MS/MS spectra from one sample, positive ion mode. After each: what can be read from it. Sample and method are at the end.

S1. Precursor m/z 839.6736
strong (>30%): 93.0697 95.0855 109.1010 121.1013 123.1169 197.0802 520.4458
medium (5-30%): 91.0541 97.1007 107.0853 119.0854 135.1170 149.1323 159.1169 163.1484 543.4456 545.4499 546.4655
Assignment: Small ions: 159.1169 C12H15+, 149.1323 C11H17+, 135.1170 C10H15+, 123.1169 C9H15+, 121.1013 C9H13+, 119.0854 C9H11+, 109.1010 C8H13+, 107.0853 C8H11+, 97.1007 C7H13+, 95.0855 C7H11+, 93.0697 C7H9+, 91.0541 C7H7+. Often a marker: 91.0541 (benzyl or tropylium); isomers are possible. No formula scored well. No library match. The spectrum may be mixed. tR 19.5 min. Energy setting: 30.

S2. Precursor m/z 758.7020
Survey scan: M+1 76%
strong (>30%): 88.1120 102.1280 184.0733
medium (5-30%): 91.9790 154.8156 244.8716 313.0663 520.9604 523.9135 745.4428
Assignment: Small ions: 102.1280 C6H16N+, 88.1120 C5H14N+. No formula scored well. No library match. tR 19.1 min. Energy setting: 30.

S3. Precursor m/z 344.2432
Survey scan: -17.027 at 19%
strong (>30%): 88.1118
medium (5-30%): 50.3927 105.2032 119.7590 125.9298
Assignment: Ion formula probably C18H34NO5+. This scan alone may not settle the call. Confidence 0.83. tR 19.5 min. Energy setting: 30.
Peak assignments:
- 88.1118 = C5H14N+

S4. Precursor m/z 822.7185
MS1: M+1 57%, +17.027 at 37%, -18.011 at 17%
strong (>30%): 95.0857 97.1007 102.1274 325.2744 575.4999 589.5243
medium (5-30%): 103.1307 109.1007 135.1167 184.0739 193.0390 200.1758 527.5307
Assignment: Small ions: 135.1167 C10H15+, 109.1007 C8H13+, 102.1274 C6H16N+, 97.1007 C7H13+, 95.0857 C7H11+. No formula scored well. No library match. tR 19.6 min. Energy setting: 30.

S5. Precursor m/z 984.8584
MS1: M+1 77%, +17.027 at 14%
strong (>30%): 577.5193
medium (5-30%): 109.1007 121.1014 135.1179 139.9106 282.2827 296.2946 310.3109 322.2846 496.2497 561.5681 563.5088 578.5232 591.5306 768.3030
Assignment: Small ions: 121.1014 C9H13+, 109.1007 C8H13+. No formula scored well. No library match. tR 19.9 min. Energy setting: 30.

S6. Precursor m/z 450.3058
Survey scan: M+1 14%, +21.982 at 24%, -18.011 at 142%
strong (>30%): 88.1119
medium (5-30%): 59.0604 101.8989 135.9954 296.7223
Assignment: Ion formula probably C22H44NO8+. This ion alone may not settle the call. Confidence 0.65. tR 19.5 min. Energy setting: 30.
Peak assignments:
- 88.1119 = C5H14N+

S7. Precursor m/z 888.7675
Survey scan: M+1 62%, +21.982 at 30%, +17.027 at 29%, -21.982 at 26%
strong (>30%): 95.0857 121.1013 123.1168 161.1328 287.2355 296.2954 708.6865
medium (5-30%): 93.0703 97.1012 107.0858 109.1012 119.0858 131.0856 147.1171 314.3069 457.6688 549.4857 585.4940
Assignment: Small ions: 131.0856 C10H11+, 123.1168 C9H15+, 121.1013 C9H13+, 109.1012 C8H13+, 97.1012 C7H13+, 95.0857 C7H11+. No formula scored well. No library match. tR 18.9 min. Energy setting: 30.

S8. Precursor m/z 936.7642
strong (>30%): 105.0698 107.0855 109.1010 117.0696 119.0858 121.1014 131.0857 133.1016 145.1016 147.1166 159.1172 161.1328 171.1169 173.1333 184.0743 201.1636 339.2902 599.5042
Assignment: Small ions: 171.1169 C13H15+, 147.1166 C11H15+, 131.0857 C10H11+, 119.0858 C9H11+, 117.0696 C9H9+, 109.1010 C8H13+, 107.0855 C8H11+, 105.0698 C8H9+. No formula scored well. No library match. The spectrum may be mixed. tR 18.8 min. Energy setting: 30.

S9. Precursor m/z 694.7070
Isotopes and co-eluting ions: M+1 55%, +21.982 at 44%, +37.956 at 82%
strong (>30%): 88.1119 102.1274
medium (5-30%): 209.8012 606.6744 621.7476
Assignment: Small ions: 102.1274 C6H16N+, 88.1119 C5H14N+. Ranked ion formulas (unconfirmed): C45H92NO3+ (score 0.37, explains 53%). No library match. tR 19.7 min. Energy setting: 30.

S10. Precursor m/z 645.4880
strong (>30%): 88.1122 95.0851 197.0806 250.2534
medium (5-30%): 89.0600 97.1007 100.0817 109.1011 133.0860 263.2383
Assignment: Small ions: 133.0860 C6H13O3+, 109.1011 C8H13+, 97.1007 C7H13+, 95.0851 C7H11+, 89.0600 C4H9O2+, 88.1122 C5H14N+. Often a marker: 133.0860 (polyethylene glycol unit), 89.0600 (polyethylene glycol unit); isomers are possible. No formula scored well. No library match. The spectrum may be mixed. tR 19.5 min. Energy setting: 30.

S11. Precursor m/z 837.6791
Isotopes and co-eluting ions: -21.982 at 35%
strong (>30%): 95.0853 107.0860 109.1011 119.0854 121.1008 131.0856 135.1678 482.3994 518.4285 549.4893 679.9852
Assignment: Ion formula probably C53H90NO6+. What was isolated is the M+1 isotope of that ion. Confidence 0.90. tR 19.2 min. Energy setting: 30.

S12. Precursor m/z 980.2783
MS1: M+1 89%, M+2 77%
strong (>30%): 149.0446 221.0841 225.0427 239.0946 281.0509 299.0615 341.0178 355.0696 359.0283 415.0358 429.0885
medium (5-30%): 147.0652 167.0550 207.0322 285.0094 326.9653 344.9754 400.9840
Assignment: Small ions: 149.0446 C5H9O5+, 147.0652 C6H11O4+. No formula scored well. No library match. tR 18.9 min. Energy setting: 30.

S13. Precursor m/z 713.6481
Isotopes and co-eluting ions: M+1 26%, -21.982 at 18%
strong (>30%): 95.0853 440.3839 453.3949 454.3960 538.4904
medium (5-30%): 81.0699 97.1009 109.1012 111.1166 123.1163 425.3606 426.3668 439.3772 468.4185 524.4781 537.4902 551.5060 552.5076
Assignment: The ion is C43H86NO6+. What was isolated is the M+1 isotope of that ion. tR 19.8 min. Energy setting: 30.

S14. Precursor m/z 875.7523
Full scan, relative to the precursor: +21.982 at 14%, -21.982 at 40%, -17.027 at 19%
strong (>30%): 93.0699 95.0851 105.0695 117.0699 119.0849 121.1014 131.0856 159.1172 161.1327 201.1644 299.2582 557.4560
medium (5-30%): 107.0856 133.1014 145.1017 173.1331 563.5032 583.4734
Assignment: Small ions: 131.0856 C10H11+, 121.1014 C9H13+, 119.0849 C9H11+, 117.0699 C9H9+, 107.0856 C8H11+, 105.0695 C8H9+, 95.0851 C7H11+, 93.0699 C7H9+. No formula scored well. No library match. tR 19.6 min. Energy setting: 30.

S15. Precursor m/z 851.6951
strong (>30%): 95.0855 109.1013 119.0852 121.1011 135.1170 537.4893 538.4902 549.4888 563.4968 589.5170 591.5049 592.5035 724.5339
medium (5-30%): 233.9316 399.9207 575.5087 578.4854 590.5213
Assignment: The ion is C54H92NO6+. What was isolated is the M+1 isotope of that ion. Confidence 0.98. The spectrum may be mixed. tR 19.6 min. Energy setting: 30.

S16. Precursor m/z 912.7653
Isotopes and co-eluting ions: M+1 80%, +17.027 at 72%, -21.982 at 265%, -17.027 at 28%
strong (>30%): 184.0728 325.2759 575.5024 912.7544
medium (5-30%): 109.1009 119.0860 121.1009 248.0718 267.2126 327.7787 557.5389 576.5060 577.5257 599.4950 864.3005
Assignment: Small ions: 121.1009 C9H13+, 109.1009 C8H13+. No formula scored well. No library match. tR 19.6 min. Energy setting: 30.

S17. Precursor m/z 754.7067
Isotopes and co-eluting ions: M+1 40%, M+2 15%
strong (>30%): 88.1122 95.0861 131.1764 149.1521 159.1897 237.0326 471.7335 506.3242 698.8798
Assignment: Tentatively the lipid Cer 50:4;O3 (C50H93NO4, [M+H-H2O]+). Some main peaks are unassigned, so the spectrum may be mixed. tR 19.6 min. Energy setting: 30.

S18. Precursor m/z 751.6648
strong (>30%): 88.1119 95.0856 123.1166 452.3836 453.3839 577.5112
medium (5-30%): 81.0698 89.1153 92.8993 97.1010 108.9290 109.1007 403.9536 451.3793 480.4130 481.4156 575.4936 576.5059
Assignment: The ion is C46H88NO6+. What was isolated is the M+1 isotope of that ion. tR 19.6 min. Energy setting: 30.

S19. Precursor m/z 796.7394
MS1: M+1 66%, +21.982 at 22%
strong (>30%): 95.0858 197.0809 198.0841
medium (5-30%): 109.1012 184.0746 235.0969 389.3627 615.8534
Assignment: Ion formula probably C49H98NO6+. tR 19.1 min. Energy setting: 30.
Peak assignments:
- 95.0858 = C7H11+
- 109.1012 = C8H13+
- 197.0809 = C10H13O4+
- 389.3627 = C23H49O4+

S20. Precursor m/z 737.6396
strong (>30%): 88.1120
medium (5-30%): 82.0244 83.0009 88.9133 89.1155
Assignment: Ion formula probably C44H85N2O6+. This ion alone may not settle the call. Confidence 0.58. The spectrum may be mixed. tR 19.1 min. Energy setting: 30.
Peak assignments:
- 88.1120 = C5H14N+

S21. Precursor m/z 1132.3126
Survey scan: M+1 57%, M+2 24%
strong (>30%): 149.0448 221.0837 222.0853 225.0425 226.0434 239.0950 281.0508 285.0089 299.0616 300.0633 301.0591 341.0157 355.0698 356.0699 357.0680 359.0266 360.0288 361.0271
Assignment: No formula scored well. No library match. tR 19.8 min. Energy setting: 30.

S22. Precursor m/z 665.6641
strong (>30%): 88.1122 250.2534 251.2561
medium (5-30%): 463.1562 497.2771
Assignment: Probably Cer 43:1;O2, C43H85NO3, as [M+H]+. What was isolated is the M+1 isotope of that ion. Confidence 0.87. tR 19.4 min. Energy setting: 30.

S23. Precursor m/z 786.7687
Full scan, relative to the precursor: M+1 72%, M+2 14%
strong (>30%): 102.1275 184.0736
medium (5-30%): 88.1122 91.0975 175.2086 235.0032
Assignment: Small ions: 102.1275 C6H16N+, 88.1122 C5H14N+. No formula scored well. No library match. tR 19.9 min. Energy setting: 30.

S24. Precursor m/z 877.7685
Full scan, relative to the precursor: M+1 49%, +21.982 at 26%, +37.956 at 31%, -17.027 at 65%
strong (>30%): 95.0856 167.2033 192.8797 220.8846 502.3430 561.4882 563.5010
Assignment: Ion formula probably C54H102NO7+. tR 19.1 min. Energy setting: 30.

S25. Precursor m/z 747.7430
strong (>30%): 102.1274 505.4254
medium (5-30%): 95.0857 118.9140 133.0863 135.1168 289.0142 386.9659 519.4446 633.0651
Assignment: Small ions: 135.1168 C10H15+, 102.1274 C6H16N+, 95.0857 C7H11+. No formula scored well. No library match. tR 19.5 min. Energy setting: 30.

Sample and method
Organism or sample type: Caenorhabditis elegans
MS platform: Thermo Orbitrap ID-X Tribrid
Medium: NGM plates with OP50, 51 mM NaCl
Method: positive mode lipidomics, C18
Time: day 1 adult
Material: whole worms (day 1 adults)
Genotype: wild type
Run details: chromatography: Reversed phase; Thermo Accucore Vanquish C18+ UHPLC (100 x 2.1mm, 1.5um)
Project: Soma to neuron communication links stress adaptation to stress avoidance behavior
